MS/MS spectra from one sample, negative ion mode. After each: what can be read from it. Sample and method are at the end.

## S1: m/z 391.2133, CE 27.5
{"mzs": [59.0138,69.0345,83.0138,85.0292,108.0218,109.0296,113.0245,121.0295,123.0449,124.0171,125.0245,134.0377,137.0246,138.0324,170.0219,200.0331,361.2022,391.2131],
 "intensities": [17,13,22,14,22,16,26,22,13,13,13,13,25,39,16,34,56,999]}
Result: Neutral losses: CH2O to 361.2022. Fragment formulas: 361.2022 C21H29O5-, 137.0246 C7H5O3-, 113.0245 C5H5O3-, 83.0138 C4H3O2-. Tentative composition C22H31O6-. (p = 0.83).

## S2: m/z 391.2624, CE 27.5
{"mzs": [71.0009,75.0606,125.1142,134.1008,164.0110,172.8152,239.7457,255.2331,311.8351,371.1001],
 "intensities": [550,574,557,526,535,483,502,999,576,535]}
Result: Tentatively the lipid MG 18:1 (C21H40O4, [M+Cl]-). Some main peaks are unassigned, so the spectrum may be mixed.

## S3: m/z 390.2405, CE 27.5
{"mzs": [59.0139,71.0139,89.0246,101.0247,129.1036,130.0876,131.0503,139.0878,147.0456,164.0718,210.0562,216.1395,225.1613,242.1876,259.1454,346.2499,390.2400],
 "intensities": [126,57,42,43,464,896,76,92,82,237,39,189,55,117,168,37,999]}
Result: Main product ions: 130.0876 C6H12NO2-, 129.1036 C6H13N2O-. Tentatively Leu-Leu-Phe, CC(C)CC(N)C(=O)NC(CC(C)C)C(=O)NC(Cc1ccccc1)C(=O)O or a related isomer (C21H33N3O4, [M-H]-). (p = 0.50).

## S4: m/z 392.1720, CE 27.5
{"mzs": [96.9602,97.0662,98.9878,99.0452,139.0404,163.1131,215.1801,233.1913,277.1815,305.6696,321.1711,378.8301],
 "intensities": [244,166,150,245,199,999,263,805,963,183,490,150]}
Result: Small ions: 163.1131 C11H15O-, 139.0404 C7H7O3-, 99.0452 C5H7O2-, 97.0662 C6H9O-. Candidate ion formulas, none certain: C20H26NO7- 0.89.

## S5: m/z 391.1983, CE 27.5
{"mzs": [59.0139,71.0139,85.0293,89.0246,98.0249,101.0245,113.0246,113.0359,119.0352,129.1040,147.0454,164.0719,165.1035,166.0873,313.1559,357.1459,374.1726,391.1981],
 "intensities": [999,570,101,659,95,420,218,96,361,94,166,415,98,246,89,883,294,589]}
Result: Peaks explained: 101.0245 C4H5O3-, 89.0246 C3H5O3-, 71.0139 C3H3O2-, 59.0139 C2H3O2-. Tentative composition C18H31O9-. (p = 0.57).

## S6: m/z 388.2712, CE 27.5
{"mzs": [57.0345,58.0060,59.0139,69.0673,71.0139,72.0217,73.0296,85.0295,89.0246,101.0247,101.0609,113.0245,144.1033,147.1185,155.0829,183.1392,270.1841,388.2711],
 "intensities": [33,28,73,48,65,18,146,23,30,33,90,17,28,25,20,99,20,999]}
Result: Candidate ion formulas, none certain: C20H38NO6- 0.67. If right, neutral C20H39NO6, [M-H]-. Under C20H38NO6-: fragment formulas: 183.1392 C11H19O2-, 101.0609 C5H9O2-, 73.0296 C3H5O2-, 71.0139 C3H3O2-, 59.0139 C2H3O2-, 57.0345 C3H5O-.

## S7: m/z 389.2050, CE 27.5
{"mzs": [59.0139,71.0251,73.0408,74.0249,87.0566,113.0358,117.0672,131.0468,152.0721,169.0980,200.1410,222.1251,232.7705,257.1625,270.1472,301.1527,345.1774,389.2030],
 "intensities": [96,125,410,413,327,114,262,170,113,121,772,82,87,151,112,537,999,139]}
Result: Neutral losses: C5H8O4 to 257.1625. Small ions: 117.0672 C4H9N2O2-, 87.0566 C3H7N2O-, 74.0249 C2H4NO2-, 73.0408 C2H5N2O-, 71.0251 C2H3N2O-.

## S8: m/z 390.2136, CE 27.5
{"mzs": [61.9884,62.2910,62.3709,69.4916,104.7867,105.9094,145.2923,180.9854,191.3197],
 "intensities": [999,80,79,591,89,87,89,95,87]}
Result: Tentative composition C18H32NO8-. (p = 0.89).

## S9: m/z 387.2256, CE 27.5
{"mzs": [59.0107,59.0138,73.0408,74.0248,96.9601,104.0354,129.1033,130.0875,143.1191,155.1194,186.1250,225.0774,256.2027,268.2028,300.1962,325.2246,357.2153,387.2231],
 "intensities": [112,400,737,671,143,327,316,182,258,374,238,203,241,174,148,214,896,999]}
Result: Neutral losses: CH2O to 357.2153. Small ions: 155.1194 C8H15N2O-, 104.0354 C3H6NO3-, 74.0248 C2H4NO2-, 73.0408 C2H5N2O-, 59.0138 C2H3O2-. Candidate ion formulas, none certain: C17H31N4O6- 0.35.

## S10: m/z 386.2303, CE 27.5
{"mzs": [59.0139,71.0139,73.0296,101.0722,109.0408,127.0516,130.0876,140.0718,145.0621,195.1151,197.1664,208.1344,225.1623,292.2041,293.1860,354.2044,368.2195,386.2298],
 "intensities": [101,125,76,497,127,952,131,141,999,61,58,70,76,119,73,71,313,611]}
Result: Neutral losses: H2O to 368.2195. Assigned ions: 368.2195 C18H30N3O5-, 145.0621 C5H9N2O3-, 127.0516 C5H7N2O2-, 101.0722 C4H9N2O-. C18H32N3O6-; most likely C18H33N3O6 as [M-H]-. No structure assigned. (p = 0.83).

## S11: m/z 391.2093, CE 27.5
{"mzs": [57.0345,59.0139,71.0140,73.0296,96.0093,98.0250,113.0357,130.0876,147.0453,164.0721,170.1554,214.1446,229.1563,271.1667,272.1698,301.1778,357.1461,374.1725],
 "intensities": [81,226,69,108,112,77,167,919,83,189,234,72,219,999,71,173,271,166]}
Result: Neutral losses: C6H10O5 to 229.1563. Small ions: 170.1554 C10H20NO-, 130.0876 C6H12NO2-, 113.0357 C4H5N2O2-, 96.0093 C4H2NO2-, 59.0139 C2H3O2-. Candidate ion formulas, none certain: C17H31N2O8- 0.32.

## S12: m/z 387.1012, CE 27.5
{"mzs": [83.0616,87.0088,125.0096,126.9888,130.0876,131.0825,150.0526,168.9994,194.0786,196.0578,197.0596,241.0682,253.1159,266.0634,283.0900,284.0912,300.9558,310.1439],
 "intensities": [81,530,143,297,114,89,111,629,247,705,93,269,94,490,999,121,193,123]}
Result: Small ions: 131.0825 C5H11N2O2-, 130.0876 C6H12NO2-, 87.0088 C3H3O3-, 83.0616 C4H7N2-.

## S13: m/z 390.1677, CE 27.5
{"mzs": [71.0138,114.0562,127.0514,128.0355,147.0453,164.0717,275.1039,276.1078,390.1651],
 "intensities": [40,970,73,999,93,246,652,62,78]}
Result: Fragment formulas: 128.0355 C5H6NO3-, 114.0562 C5H8NO2-. Tentative composition C19H24N3O6-. Likely class: Carboxylic acids and derivatives. (p = 0.81).

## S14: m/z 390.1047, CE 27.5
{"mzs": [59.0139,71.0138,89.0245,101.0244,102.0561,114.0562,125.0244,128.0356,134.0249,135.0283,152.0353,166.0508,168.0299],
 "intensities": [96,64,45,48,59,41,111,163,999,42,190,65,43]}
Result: Peaks explained: 152.0353 C7H6NO3-, 134.0249 C7H4NO2-, 128.0356 C5H6NO3-. Tentative composition C15H20NO11-. (p = 0.53).

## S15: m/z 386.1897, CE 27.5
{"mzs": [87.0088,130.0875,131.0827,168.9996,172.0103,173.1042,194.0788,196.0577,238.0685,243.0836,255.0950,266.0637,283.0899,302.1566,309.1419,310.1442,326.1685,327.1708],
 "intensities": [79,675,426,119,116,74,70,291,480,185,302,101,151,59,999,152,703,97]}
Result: Neutral losses: C2H4O2 to 326.1685. Small ions: 131.0827 C5H11N2O2-, 130.0875 C6H12NO2-, 87.0088 C3H3O3-.
